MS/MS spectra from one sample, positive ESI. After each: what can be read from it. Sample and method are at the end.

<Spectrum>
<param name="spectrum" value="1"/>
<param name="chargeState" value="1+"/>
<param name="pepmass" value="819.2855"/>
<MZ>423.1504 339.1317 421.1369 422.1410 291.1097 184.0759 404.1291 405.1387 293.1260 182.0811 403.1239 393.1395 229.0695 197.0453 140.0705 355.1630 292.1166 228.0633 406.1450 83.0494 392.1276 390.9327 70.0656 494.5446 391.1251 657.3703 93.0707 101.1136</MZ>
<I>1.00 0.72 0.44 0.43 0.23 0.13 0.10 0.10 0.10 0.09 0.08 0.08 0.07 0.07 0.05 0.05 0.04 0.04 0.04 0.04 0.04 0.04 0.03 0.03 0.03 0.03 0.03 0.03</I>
<assignment>"" "" "" "C15H24N3O11+" "C13H15N4O4+" "C12H10NO+" "" "" "" "C9H12NO3+" "" "" "" "" "C7H10NO2+" "" "C13H19NNaO5+" "C11H11NNaO3+" "" "" "" "" "" "" "" "" "" ""</assignment>
</Spectrum>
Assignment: Ion formula probably C42H44N4NaO12+. This ion alone may not settle the call. Retention 10.1 min.

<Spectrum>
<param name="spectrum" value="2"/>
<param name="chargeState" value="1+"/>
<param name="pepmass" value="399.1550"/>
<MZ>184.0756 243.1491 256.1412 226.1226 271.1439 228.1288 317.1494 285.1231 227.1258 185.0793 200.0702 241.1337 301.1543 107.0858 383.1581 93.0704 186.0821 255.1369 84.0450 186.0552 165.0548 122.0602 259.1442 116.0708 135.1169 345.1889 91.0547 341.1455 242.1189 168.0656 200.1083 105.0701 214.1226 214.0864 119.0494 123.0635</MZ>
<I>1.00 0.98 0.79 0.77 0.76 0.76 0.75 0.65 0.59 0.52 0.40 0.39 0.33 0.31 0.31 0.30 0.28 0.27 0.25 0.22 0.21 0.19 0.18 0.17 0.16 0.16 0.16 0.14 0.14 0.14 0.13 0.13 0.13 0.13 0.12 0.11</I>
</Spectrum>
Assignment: Small ions: 168.0656 C8H10NO3+, 135.1169 C10H15+, 122.0602 C7H8NO+, 116.0708 C5H10NO2+, 107.0858 C8H11+, 105.0701 C8H9+, 93.0704 C7H9+, 91.0547 C7H7+, 84.0450 C4H6NO+. Commonly read as 91.0547 (benzyl or tropylium), 84.0450 (glutamate or glutamine fragment), though other structures fit. Retention 10.1 min.

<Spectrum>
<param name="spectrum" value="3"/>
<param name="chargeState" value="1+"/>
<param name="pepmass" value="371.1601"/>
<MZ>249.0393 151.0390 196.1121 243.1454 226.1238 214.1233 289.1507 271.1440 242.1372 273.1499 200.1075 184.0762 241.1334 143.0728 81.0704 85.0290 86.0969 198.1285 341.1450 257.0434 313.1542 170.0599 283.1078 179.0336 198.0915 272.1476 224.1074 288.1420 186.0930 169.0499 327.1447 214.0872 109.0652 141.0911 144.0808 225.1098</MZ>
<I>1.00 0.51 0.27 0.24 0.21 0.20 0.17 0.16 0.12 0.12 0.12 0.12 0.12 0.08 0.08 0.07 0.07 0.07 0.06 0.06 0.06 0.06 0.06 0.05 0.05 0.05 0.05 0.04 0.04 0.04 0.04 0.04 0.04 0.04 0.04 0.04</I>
<assignment>"" "C8H7O3+" "C14H14N+" "" "C15H16NO+" "C14H16NO+" "" "C16H19N2O2+" "" "C17H21O3+" "C13H14NO+" "C12H10NO+" "C15H17N2O+" "" "C6H9+" "C4H5O2+" "C5H12N+" "C14H16N+" "" "" "" "C11H8NO+" "C16H15N2O3+" "C9H7O4+" "C13H12NO+" "" "C15H14NO+" "" "" "C8H9O4+" "" "C13H12NO2+" "C7H9O+" "C8H13O2+" "C10H10N+" ""</assignment>
</Spectrum>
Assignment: Ion formula probably C20H23N2O5+. This ion alone may not settle the call. Retention 10.1 min.

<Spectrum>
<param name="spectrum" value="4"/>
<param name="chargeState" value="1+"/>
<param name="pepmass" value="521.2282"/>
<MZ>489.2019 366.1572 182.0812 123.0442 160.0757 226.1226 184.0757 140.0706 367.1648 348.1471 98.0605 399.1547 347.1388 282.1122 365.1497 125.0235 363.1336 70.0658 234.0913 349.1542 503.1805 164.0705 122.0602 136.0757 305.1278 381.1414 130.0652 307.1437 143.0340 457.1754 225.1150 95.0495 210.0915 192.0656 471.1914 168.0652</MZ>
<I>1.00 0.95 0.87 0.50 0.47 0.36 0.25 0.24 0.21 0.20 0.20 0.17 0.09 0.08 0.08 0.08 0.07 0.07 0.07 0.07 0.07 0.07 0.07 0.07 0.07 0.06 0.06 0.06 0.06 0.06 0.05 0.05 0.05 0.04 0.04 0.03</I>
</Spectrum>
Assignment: Precursor loses CH4O to 489.2019. Small ions: 160.0757 C10H10NO+, 143.0340 C6H7O4+, 140.0706 C7H10NO2+, 136.0757 C8H10NO+, 130.0652 C9H8N+, 125.0235 C6H5O3+, 123.0442 C7H7O2+, 122.0602 C7H8NO+, 98.0605 C5H8NO+, 95.0495 C6H7O+. Retention 10.2 min.

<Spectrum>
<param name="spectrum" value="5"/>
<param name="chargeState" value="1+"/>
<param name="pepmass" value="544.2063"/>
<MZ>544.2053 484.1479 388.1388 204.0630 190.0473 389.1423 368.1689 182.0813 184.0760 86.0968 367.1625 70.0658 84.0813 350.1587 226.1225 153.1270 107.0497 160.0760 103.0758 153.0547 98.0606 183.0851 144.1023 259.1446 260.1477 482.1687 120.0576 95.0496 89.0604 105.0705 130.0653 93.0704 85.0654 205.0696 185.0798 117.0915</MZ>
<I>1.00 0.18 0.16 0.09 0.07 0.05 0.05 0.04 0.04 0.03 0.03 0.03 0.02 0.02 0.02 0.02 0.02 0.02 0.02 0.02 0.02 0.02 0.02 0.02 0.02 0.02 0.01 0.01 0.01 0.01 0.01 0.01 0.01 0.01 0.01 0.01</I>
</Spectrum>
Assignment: Small ions: 153.0547 C8H9O3+, 144.1023 C7H14NO2+, 130.0653 C9H8N+, 117.0915 C6H13O2+, 107.0497 C7H7O+, 105.0705 C8H9+, 103.0758 C5H11O2+, 98.0606 C5H8NO+, 95.0496 C6H7O+, 93.0704 C7H9+, 89.0604 C4H9O2+, 86.0968 C5H12N+, 85.0654 C5H9O+, 84.0813 C5H10N+. Retention 10.2 min.

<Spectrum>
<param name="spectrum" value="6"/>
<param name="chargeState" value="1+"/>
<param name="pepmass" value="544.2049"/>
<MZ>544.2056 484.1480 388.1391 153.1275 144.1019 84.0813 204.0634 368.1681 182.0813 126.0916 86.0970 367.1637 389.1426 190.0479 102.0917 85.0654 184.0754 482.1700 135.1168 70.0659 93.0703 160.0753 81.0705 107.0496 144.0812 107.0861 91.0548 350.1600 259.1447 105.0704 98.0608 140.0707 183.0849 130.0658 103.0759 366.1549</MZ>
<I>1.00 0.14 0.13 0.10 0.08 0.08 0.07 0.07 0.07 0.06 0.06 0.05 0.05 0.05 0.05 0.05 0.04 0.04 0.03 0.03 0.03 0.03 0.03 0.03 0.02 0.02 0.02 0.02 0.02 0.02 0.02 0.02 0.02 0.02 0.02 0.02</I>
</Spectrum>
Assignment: Small ions: 153.1275 C10H17O+, 144.1019 C7H14NO2+, 144.0812 C10H10N+, 140.0707 C7H10NO2+, 135.1168 C10H15+, 130.0658 C9H8N+, 126.0916 C7H12NO+, 107.0861 C8H11+, 107.0496 C7H7O+, 105.0704 C8H9+, 103.0759 C5H11O2+, 102.0917 C5H12NO+, 93.0703 C7H9+, 91.0548 C7H7+, 86.0970 C5H12N+, 85.0654 C5H9O+, 84.0813 C5H10N+, 81.0705 C6H9+. Commonly read as 91.0548 (benzyl or tropylium), 84.0813 (lysine or pipecolate immonium), though other structures fit. Retention 10.2 min.

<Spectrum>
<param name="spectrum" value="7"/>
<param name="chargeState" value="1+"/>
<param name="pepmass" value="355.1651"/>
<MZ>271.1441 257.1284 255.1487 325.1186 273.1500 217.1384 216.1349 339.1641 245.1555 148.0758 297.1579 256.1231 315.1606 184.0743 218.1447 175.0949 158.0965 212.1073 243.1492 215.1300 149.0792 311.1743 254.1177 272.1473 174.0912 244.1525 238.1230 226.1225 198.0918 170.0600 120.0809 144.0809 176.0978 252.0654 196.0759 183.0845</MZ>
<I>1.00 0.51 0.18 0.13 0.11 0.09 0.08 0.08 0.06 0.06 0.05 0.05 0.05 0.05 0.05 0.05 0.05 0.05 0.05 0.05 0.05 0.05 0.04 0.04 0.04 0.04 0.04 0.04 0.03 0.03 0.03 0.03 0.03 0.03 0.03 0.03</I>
<assignment>"C16H19N2O2+" "C15H17N2O2+" "" "C18H17N2O4+" "" "" "" "" "" "C9H10NO+" "" "" "C19H23O4+" "" "" "" "C11H12N+" "C14H14NO+" "C15H19N2O+" "" "" "" "C16H16NO2+" "" "" "" "" "" "" "" "" "" "" "" "" ""</assignment>
</Spectrum>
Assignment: C20H23N2O4+; most likely C20H22N2O4 as [M+H]+. No structure assigned. Retention 10.2 min.

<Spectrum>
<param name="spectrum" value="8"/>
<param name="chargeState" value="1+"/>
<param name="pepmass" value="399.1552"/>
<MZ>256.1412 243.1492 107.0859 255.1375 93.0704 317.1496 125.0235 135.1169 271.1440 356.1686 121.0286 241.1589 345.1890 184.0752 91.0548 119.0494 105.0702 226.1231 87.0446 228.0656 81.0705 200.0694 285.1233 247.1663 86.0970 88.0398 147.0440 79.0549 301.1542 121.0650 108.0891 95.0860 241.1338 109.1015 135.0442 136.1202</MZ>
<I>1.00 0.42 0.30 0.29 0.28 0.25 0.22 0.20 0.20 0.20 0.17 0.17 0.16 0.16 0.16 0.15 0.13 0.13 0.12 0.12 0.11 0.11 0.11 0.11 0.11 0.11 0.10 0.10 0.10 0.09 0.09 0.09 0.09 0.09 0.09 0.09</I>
<assignment>"" "C15H19N2O+" "C8H11+" "C17H19O2+" "C7H9+" "C17H21N2O4+" "C6H5O3+" "C10H15+" "C16H19N2O2+" "" "C7H5O2+" "C17H21O+" "" "C12H10NO+" "C7H7+" "C8H7O+" "C8H9+" "C15H16NO+" "C4H7O2+" "C13H10NO3+" "C6H9+" "" "C16H17N2O3+" "" "C5H12N+" "C3H6NO2+" "C9H7O2+" "C6H7+" "" "C8H9O+" "" "C7H11+" "C15H17N2O+" "C8H13+" "C8H7O2+" ""</assignment>
</Spectrum>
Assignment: Ion formula probably C21H23N2O6+. This ion alone may not settle the call. Retention 10.2 min.

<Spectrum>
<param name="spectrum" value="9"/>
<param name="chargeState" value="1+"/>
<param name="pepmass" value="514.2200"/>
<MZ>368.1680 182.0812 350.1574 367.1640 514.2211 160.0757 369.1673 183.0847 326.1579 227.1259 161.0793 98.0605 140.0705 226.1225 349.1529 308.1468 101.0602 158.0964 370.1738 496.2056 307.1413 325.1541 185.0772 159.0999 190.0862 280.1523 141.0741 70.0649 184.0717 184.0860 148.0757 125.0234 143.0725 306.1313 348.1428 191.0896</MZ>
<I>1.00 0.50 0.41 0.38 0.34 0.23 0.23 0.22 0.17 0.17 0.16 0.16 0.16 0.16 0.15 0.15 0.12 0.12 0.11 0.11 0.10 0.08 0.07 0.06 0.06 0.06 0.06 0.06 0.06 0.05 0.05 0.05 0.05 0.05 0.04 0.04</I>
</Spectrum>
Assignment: Small ions: 160.0757 C10H10NO+, 158.0964 C11H12N+, 148.0757 C9H10NO+, 140.0705 C7H10NO2+, 125.0234 C6H5O3+, 101.0602 C5H9O2+, 98.0605 C5H8NO+, 70.0649 C4H8N+. Retention 10.2 min.

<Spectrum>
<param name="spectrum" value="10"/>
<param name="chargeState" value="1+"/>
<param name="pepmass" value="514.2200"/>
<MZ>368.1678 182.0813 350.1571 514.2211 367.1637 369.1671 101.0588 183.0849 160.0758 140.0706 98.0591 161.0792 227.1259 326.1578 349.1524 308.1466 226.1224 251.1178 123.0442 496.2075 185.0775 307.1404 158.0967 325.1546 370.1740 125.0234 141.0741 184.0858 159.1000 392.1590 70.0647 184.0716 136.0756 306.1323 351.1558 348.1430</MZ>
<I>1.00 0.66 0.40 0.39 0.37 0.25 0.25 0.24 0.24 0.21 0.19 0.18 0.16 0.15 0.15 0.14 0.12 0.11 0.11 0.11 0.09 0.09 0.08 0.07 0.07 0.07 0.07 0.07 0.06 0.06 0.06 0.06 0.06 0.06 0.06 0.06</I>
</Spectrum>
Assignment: Small ions: 160.0758 C10H10NO+, 158.0967 C11H12N+, 140.0706 C7H10NO2+, 136.0756 C8H10NO+, 125.0234 C6H5O3+, 123.0442 C7H7O2+. Retention 10.2 min.

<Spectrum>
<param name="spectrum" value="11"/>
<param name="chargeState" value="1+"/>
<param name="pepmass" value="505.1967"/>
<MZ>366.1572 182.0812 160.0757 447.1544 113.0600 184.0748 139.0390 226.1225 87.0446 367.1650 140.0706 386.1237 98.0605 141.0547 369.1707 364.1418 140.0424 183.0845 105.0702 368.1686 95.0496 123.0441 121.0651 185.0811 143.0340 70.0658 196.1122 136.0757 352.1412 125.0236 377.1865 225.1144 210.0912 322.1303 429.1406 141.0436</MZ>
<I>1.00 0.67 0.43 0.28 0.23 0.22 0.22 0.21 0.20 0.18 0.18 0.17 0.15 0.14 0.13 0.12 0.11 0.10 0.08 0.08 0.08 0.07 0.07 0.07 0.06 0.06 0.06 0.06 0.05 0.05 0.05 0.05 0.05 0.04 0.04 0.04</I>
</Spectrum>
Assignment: Small ions: 160.0757 C10H10NO+, 143.0340 C6H7O4+, 141.0547 C7H9O3+, 140.0706 C7H10NO2+, 139.0390 C7H7O3+, 136.0757 C8H10NO+, 125.0236 C6H5O3+, 123.0441 C7H7O2+, 121.0651 C8H9O+, 113.0600 C6H9O2+, 105.0702 C8H9+, 98.0605 C5H8NO+, 95.0496 C6H7O+, 87.0446 C4H7O2+. Retention 10.3 min.

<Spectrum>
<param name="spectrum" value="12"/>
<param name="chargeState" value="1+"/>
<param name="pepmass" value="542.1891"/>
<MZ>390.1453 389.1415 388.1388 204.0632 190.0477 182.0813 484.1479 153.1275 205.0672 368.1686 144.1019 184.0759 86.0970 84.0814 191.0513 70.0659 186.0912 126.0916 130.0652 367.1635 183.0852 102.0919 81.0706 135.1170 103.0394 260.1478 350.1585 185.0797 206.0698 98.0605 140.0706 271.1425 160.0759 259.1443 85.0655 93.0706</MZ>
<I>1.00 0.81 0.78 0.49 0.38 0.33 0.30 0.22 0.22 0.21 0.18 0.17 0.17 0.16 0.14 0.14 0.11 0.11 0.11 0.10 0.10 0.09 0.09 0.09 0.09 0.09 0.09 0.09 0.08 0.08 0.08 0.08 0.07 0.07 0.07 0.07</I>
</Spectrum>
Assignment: Small ions: 153.1275 C10H17O+, 144.1019 C7H14NO2+, 140.0706 C7H10NO2+, 135.1170 C10H15+, 130.0652 C9H8N+, 126.0916 C7H12NO+, 103.0394 C4H7O3+, 102.0919 C5H12NO+, 98.0605 C5H8NO+, 86.0970 C5H12N+, 84.0814 C5H10N+. Commonly read as 84.0814 (lysine or pipecolate immonium), though other structures fit. Retention 10.3 min.

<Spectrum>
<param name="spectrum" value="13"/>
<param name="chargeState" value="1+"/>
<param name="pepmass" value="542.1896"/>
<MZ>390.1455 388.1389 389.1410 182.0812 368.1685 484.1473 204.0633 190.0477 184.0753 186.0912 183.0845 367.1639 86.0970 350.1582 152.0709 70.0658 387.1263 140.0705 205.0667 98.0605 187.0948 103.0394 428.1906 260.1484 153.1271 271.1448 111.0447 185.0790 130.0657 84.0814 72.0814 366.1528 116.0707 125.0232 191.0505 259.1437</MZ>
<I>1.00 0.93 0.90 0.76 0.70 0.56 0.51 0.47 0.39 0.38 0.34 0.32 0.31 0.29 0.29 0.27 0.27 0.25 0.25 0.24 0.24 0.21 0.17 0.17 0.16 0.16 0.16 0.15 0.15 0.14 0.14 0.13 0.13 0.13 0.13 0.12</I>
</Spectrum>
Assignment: Small ions: 152.0709 C8H10NO2+, 140.0705 C7H10NO2+, 130.0657 C9H8N+, 125.0232 C6H5O3+, 116.0707 C5H10NO2+, 111.0447 C6H7O2+, 103.0394 C4H7O3+, 98.0605 C5H8NO+, 86.0970 C5H12N+, 84.0814 C5H10N+. Commonly read as 130.0657 (indole methylene), though other structures fit. Retention 10.3 min.

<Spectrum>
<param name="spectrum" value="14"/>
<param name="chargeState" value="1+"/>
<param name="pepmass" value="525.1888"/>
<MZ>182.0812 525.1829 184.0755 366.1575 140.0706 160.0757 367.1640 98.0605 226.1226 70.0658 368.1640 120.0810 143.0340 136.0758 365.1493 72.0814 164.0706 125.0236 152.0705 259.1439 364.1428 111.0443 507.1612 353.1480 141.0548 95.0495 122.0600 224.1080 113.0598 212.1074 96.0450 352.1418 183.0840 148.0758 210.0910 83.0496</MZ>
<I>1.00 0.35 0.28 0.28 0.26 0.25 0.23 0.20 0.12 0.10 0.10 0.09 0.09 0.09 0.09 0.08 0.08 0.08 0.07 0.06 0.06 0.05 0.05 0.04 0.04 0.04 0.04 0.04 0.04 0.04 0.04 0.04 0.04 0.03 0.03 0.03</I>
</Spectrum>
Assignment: Small ions: 160.0757 C10H10NO+, 152.0705 C8H10NO2+, 143.0340 C6H7O4+, 140.0706 C7H10NO2+, 136.0758 C8H10NO+, 125.0236 C6H5O3+, 120.0810 C8H10N+, 111.0443 C6H7O2+, 98.0605 C5H8NO+, 72.0814 C4H10N+. Retention 10.3 min.

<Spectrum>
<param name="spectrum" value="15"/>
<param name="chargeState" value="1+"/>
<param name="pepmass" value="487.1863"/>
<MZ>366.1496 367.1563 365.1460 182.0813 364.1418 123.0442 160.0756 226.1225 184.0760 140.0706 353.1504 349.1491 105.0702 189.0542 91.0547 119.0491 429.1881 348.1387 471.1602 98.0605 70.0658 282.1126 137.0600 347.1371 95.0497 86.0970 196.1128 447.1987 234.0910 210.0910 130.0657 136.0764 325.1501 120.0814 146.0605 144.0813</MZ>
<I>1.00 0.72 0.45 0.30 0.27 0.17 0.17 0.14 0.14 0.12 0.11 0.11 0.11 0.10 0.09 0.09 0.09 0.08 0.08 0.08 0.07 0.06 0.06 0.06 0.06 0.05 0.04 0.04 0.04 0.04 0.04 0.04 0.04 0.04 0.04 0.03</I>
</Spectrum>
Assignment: Likely calcium adduct ion: CaC18H38NO9Cl+. Retention 10.3 min.

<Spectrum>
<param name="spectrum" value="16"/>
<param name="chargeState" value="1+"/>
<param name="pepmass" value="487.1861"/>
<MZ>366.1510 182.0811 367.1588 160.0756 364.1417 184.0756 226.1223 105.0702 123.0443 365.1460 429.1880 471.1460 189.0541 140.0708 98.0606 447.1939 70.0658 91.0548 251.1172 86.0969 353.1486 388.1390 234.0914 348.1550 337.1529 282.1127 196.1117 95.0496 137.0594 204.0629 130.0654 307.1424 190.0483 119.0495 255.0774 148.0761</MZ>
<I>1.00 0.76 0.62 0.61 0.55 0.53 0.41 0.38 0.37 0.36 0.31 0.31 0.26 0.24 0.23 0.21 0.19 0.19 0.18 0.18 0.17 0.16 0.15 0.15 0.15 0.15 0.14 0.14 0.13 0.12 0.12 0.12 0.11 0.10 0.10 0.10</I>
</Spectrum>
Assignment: Likely calcium adduct ion: CaC18H38NO9Cl+. Retention 10.3 min.

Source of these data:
Species named by the depositors: Streptomyces
Acquired on: Q Exactive
This injection: genotype: wild type; extract: methanol
Study: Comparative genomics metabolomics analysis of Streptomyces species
